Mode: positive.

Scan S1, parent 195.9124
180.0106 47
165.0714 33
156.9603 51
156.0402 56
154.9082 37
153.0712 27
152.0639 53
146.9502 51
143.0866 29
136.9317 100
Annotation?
No formula scored well. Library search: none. It comes off at 347 s. CE 15.

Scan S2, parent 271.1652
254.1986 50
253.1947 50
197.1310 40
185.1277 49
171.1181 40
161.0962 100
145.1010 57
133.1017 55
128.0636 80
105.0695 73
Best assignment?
Ion formula probably C13H23N2O4+. This scan alone may not settle the call. Some main peaks are unassigned, so the spectrum may be mixed. It comes off at 351 s. CE 15.

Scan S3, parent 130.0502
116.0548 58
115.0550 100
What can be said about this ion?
The ion is C5H8NO3+. This scan alone may not settle the call. Some main peaks are unassigned, so the spectrum may be mixed. It comes off at 351 s. CE 15.

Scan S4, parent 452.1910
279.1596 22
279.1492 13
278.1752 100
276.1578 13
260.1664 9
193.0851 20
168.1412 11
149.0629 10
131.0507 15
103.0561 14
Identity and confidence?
Ion formula probably C22H30NO9+. It comes off at 352 s. CE 15.
Fragment ions: 279.1596 C16H23O4+; 278.1752 C16H24NO3+; 276.1578 C16H22NO3+; 260.1664 C16H22NO2+; 193.0851 C11H13O3+

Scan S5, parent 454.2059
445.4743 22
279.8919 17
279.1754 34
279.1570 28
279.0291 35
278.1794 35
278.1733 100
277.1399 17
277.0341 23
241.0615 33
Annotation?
Ion C22H32NO9+, likely [M+H]+ of C22H31NO9; structure open. This scan alone may not settle the call. It comes off at 355 s. CE 15.
Fragment ions: 279.1570 C16H23O4+
Ranked candidates for C22H31NO9 [M+H]+: O=C(O)C1OC(Oc2cc(CCCCC(=O)N3CCCCC3)ccc2O)C(O)C(O)C1O (in silico) (0.07); O=C(O)C1OC(Oc2ccc(CCCCC(=O)N3CCCCC3)cc2O)C(O)C(O)C1O (in silico) (0.07); not listed (0.86)

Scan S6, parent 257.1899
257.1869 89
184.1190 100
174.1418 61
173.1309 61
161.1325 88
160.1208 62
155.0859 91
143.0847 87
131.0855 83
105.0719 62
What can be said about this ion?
Fragments with one fitting formula: 161.1325 C12H17+, 155.0859 C12H11+, 131.0855 C10H11+. No formula scored well. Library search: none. It comes off at 360 s. CE 15.

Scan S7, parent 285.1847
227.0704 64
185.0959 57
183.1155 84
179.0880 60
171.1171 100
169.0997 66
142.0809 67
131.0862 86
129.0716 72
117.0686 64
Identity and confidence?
Ion formula probably C19H25O2+. Some main peaks are unassigned, so the spectrum may be mixed. It comes off at 360 s. CE 15.

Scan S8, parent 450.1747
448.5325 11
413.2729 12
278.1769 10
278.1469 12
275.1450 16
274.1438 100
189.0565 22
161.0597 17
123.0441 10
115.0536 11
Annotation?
The ion is C22H28NO9+. This scan alone may not settle the call. It comes off at 363 s. CE 15.
Fragment ions: 278.1769 C16H24NO3+; 274.1438 C16H20NO3+; 189.0565 C11H9O3+; 161.0597 C10H9O2+; 123.0441 C7H7O2+; 115.0536 C9H7+

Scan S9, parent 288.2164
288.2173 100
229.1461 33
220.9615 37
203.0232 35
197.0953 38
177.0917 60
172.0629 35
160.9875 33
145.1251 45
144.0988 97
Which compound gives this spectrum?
Ion formula probably C15H30NO4+. This scan alone may not settle the call. Some main peaks are unassigned, so the spectrum may be mixed. It comes off at 363 s. CE 15.

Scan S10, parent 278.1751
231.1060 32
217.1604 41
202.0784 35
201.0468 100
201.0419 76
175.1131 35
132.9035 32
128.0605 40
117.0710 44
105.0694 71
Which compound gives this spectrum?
Ion formula probably C16H24NO3+. Some main peaks are unassigned, so the spectrum may be mixed. It comes off at 366 s. CE 15.

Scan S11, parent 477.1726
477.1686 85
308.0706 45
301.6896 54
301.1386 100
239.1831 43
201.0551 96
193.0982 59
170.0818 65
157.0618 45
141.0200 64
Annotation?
Losses from the precursor: C6H8O6 to 301.1386. No formula scored well. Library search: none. It comes off at 367 s. CE 15.

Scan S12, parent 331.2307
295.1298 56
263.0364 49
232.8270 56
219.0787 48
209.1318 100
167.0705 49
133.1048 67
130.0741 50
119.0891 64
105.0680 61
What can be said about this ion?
Ion formula probably C17H32NO5+. What was isolated is the M+1 isotope of that ion. It comes off at 367 s. CE 15.

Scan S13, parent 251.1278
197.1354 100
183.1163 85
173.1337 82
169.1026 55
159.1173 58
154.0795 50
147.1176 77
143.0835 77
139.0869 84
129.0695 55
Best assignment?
Ion formula probably C14H19O4+. Some main peaks are unassigned, so the spectrum may be mixed. It comes off at 372 s. CE 15.

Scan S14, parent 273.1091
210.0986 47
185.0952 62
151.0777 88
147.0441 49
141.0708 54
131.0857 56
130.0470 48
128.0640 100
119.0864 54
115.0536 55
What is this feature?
Ion formula probably C14H18NaO4+. Another ion of the same compound would help confirm this. Some main peaks are unassigned, so the spectrum may be mixed. It comes off at 375 s. CE 15.

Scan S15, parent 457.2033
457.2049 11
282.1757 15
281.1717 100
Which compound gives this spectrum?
Losses from the precursor: C6H8O6 to 281.1717. No formula scored well. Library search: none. It comes off at 379 s. CE 15.

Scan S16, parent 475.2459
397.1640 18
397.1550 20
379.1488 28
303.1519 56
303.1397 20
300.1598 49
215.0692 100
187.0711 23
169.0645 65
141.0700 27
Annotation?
Ion C22H39N2O7S+, likely [M+H]+ of C22H38N2O7S; structure open. This scan alone may not settle the call. It comes off at 380 s. CE 15.
Fragment ions: 303.1397 C13H23N2O4S+; 187.0711 C7H11N2O4+; 141.0700 C11H9+
Ranked candidates for C22H38N2O7S [M+H]+: CCCCCC=CC(CC(=O)OC(CC(=O)[O-])C[N+](C)(C)C)SCC(NC(C)=O)C(=O)O (in silico) (0.12); not listed (0.88)

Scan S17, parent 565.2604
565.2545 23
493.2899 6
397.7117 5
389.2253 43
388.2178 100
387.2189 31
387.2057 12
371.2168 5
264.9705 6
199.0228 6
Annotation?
Ion formula probably C27H42NaO11+. This scan alone may not settle the call. Some main peaks are unassigned, so the spectrum may be mixed. It comes off at 380 s. CE 15.

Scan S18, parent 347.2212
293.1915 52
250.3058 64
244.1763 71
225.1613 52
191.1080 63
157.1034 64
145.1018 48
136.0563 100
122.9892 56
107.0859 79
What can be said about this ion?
The ion is C21H31O4+. This scan alone may not settle the call. Some main peaks are unassigned, so the spectrum may be mixed. It comes off at 383 s. CE 15.

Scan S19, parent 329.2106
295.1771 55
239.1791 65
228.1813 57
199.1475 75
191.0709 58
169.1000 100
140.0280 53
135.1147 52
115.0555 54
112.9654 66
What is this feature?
Ion formula probably C21H29O3+. Some main peaks are unassigned, so the spectrum may be mixed. It comes off at 383 s. CE 15.

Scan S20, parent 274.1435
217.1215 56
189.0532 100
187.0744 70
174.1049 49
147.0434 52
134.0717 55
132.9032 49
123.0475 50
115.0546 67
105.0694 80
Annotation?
Ion formula probably C16H20NO3+. It comes off at 384 s. CE 15.
Fragment ions: 217.1215 C14H17O2+; 189.0532 C11H9O3+; 187.0744 C12H11O2+; 147.0434 C9H7O2+; 115.0546 C9H7+; 105.0694 C8H9+

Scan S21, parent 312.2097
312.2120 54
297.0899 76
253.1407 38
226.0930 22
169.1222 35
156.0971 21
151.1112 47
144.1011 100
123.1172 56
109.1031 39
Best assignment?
Fragments with one fitting formula: 123.1172 C9H15+. No formula scored well. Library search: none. It comes off at 386 s. CE 15.

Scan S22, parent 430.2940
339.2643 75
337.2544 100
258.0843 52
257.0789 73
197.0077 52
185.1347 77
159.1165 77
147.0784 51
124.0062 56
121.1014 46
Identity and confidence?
Ion formula probably C26H40NO4+. Some main peaks are unassigned, so the spectrum may be mixed. It comes off at 389 s. CE 15.

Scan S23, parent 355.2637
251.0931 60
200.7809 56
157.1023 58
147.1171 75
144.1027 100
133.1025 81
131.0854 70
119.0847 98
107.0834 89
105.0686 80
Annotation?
Ion formula probably C24H35O2+. Some main peaks are unassigned, so the spectrum may be mixed. The spectrum may be mixed. It comes off at 391 s. CE 15.

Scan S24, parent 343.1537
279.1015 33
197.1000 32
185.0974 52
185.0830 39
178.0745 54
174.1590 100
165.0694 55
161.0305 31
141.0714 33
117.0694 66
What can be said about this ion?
Ion formula probably C20H23O5+. This scan alone may not settle the call. Some main peaks are unassigned, so the spectrum may be mixed. It comes off at 392 s. CE 15.

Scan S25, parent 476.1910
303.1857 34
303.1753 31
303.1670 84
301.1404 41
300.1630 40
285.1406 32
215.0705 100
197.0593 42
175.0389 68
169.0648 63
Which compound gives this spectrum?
No formula scored well. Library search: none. It comes off at 392 s. CE 15.

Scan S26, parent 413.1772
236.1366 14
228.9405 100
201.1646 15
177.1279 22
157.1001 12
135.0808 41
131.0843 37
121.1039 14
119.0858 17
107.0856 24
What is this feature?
Fragments with one fitting formula: 119.0858 C9H11+, 107.0856 C8H11+. No formula scored well. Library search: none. It comes off at 396 s. CE 15.

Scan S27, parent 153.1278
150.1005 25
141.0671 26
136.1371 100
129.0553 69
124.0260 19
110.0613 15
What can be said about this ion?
Ion formula probably C10H17O+. This scan alone may not settle the call. Some main peaks are unassigned, so the spectrum may be mixed. It comes off at 400 s. CE 15.

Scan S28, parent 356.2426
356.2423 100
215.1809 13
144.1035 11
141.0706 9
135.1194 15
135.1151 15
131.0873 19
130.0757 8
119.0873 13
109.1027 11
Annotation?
Ion formula probably C19H34NO5+. This scan alone may not settle the call. It comes off at 401 s. CE 15.

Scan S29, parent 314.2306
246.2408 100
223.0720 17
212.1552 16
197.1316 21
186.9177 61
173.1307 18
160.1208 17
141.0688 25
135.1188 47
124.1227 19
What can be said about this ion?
The ion is C17H32NO4+. This scan alone may not settle the call. Some main peaks are unassigned, so the spectrum may be mixed. It comes off at 403 s. CE 15.

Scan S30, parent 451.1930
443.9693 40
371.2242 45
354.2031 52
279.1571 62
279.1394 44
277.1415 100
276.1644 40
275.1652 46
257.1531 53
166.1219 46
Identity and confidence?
No formula scored well. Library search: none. It comes off at 404 s. CE 15.

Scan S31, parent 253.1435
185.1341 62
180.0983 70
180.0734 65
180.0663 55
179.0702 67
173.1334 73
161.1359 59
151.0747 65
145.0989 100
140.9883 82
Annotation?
Ion formula probably C14H21O4+. This scan alone may not settle the call. Some main peaks are unassigned, so the spectrum may be mixed. It comes off at 404 s. CE 15.

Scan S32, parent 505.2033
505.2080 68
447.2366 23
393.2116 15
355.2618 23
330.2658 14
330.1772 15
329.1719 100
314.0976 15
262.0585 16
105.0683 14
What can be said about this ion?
Ion C24H34NaO10+, likely [M+Na]+ of C24H34O10; structure open. This scan alone may not settle the call. It comes off at 408 s. CE 15.
Fragment ions: 505.2080 C24H34NaO10+ precursor; 329.1719 C18H26NaO4+

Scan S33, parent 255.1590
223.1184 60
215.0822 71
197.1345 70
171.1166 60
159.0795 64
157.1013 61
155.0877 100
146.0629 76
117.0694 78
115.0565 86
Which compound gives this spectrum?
The ion is C14H23O4+. May be an in-source fragment. Some main peaks are unassigned, so the spectrum may be mixed. It comes off at 409 s. CE 15.

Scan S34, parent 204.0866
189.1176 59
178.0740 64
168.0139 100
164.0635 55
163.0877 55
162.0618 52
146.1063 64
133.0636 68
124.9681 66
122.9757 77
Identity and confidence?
The ion is C8H14NO5+. This scan alone may not settle the call. Some main peaks are unassigned, so the spectrum may be mixed. It comes off at 409 s. CE 15.

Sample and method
Mass spectrometer: Waters SYNAPT G2-S
